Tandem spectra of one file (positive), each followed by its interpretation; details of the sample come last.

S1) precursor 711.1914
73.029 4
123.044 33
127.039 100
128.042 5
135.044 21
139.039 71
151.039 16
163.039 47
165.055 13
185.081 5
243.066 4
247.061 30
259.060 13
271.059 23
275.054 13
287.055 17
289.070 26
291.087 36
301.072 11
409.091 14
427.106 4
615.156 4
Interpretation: Tentatively Oc1cc(O)c2c(c1)OC(c1ccc(O)c(O)c1)C(O)C2c1c(OC2OCC(O)C(O)C2O)cc(O)c2c1OC(c1ccc(O)c(O)c1)C(O)C2 or a related isomer (C35H34O16, [M+H]+). Likely class: Flavonoids. Confidence 0.50. Retention time: 1.6 min.
Structure candidates for C35H34O16 [M+H]+, most likely first: Oc1cc(O)c2c(c1)OC(c1ccc(O)c(O)c1)C(OC1OCC(O)C(O)C1O)C2c1c(O)cc(O)c2c1OC(c1ccc(O)c(O)c1)C(O)C2 (in silico), p=5%; Oc1cc(O)c2c(c1)OC(c1ccc(O)c(O)c1)C(O)C2c1c(O)cc(O)c2c1OC(c1ccc(O)c(O)c1)C(OC1OCC(O)C(O)C1O)C2 (in silico), p=3%; Oc1cc(O)c2c(c1)OC(c1ccc(O)c(O)c1)C(O)C2c1c(OC2OCC(O)C(O)C2O)cc(O)c2c1OC(c1ccc(O)c(O)c1)C(O)C2, p=3%; other, p=89%
Peak formulas, by exact mass: m/z 73.029 C3H5O2+; m/z 123.044 C7H7O2+; m/z 127.039 C6H7O3+; m/z 135.044 C8H7O2+; m/z 139.039 C7H7O3+; m/z 151.039 C8H7O3+; m/z 163.039 C9H7O3+; m/z 165.055 C9H9O3+; m/z 185.081 C9H13O4+; m/z 243.066 C14H11O4+; m/z 247.061 C13H11O5+; m/z 259.060 C14H11O5+; m/z 271.059 C15H11O5+; m/z 275.054 C14H11O6+; m/z 287.055 C15H11O6+; m/z 289.070 C15H13O6+; m/z 291.087 C15H15O6+; m/z 301.072 C16H13O6+; m/z 409.091 C22H17O8+; m/z 427.106 C15H23O14+

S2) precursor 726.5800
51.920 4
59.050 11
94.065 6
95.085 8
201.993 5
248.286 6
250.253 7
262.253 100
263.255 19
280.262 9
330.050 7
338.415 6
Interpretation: Low-mass fragments fit 95.085 C7H11+, 94.065 C6H8N+, 59.050 C3H7O+. No confident formula. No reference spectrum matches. Retention time: 6.3 min.

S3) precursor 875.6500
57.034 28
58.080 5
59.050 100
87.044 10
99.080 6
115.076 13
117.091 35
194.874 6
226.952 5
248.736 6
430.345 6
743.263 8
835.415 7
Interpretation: Low-mass fragments fit 87.044 C4H7O2+, 59.050 C3H7O+, 57.034 C3H5O+. No confident formula. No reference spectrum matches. Retention time: 7.1 min.

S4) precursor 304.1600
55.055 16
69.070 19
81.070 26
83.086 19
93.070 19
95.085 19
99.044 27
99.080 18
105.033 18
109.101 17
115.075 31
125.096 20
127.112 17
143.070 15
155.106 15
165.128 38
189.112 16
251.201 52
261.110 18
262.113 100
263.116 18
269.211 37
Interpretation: Neutral losses: C3H6 to 262.113. Low-mass fragments fit 109.101 C8H13+, 95.085 C7H11+, 93.070 C7H9+, 83.086 C6H11+, 81.070 C6H9+, 69.070 C5H9+, 55.055 C4H7+. No confident formula. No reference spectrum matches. Retention time: 3.0 min.

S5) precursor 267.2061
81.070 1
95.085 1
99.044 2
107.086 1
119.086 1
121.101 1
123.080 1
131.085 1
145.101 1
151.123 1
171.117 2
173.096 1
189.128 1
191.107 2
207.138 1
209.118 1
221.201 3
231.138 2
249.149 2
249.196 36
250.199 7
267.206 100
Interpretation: C15H27N2O2+; most likely C15H26N2O2 as [M+H]+. No structure assigned. Confidence 0.81. Retention time: 2.5 min.
Peak formulas, by exact mass: m/z 99.044 C5H7O2+; m/z 171.117 C13H15+ (loss of C2H12N2O2); m/z 221.201 C14H25N2+ (loss of CH2O2); m/z 249.196 C15H25N2O+ (loss of H2O); m/z 267.206 C15H27N2O2+ (precursor)

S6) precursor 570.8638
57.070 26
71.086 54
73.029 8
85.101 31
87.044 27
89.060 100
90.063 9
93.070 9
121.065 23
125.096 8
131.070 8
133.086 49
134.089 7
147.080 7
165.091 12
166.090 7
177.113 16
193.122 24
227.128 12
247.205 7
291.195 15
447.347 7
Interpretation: Low-mass fragments fit 93.070 C7H9+, 89.060 C4H9O2+, 87.044 C4H7O2+, 85.101 C6H13+, 73.029 C3H5O2+, 71.086 C5H11+, 57.070 C4H9+. Often a marker: 89.060 (polyethylene glycol unit); isomers are possible. No confident formula. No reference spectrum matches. Retention time: 4.4 min.

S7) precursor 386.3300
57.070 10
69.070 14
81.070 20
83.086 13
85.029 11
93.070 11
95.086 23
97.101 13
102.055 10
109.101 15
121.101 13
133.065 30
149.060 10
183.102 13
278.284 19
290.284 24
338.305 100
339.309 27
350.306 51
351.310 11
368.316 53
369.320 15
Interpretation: Tentative composition C22H44NO4+. Confidence 0.76. Retention time: 4.1 min.
Peak formulas, by exact mass: m/z 57.070 C4H9+; m/z 69.070 C5H9+; m/z 81.070 C6H9+; m/z 83.086 C6H11+; m/z 85.029 C4H5O2+; m/z 93.070 C7H9+; m/z 95.086 C7H11+; m/z 97.101 C7H13+; m/z 102.055 C4H8NO2+; m/z 109.101 C8H13+; m/z 121.101 C9H13+; m/z 133.065 C9H9O+; m/z 149.060 C9H9O2+; m/z 183.102 C10H15O3+; m/z 278.284 C19H36N+; m/z 290.284 C20H36N+ (loss of C2H8O4); m/z 338.305 C21H40NO2+ (loss of CH4O2); m/z 350.306 C22H40NO2+ (loss of 2 H2O); m/z 368.316 C22H42NO3+ (loss of H2O)

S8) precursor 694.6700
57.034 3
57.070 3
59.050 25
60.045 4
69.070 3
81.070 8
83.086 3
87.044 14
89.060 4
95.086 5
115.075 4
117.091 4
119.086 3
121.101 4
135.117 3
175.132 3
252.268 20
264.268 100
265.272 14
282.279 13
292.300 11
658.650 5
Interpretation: Tentative composition C44H88NO4+. This ion alone may not settle the call. Confidence 0.82. Retention time: 6.0 min.
Peak formulas, by exact mass: m/z 59.050 C3H7O+; m/z 81.070 C6H9+; m/z 87.044 C4H7O2+; m/z 95.086 C7H11+; m/z 117.091 C6H13O2+; m/z 252.268 C17H34N+; m/z 264.268 C18H34N+; m/z 282.279 C18H36NO+; m/z 292.300 C20H38N+; m/z 658.650 C44H84NO2+ (loss of 2 H2O)

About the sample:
Species: Homo sapiens
Instrument: Q Exactive
Sample: method: C18 reverse phase, positive ESI, Q Exactive; material: feces; time: day 8; extract: ethanol-water (9:1)
MassIVE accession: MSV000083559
